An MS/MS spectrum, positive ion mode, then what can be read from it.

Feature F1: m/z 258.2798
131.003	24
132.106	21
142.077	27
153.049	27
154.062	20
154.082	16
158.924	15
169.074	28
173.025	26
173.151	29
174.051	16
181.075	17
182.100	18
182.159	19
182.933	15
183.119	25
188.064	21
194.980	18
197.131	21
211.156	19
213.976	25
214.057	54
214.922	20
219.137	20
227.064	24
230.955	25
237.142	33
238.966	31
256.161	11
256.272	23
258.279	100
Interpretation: Best ion formula, uncertain: C16H36NO+. A better scan would help confirm this. Some main peaks are unassigned, so the spectrum may be mixed. Observed at 496 s.

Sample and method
Organism or sample type: Actinomyces sp. XH001
Instrument: maXis
Material: biofilm extract
Study: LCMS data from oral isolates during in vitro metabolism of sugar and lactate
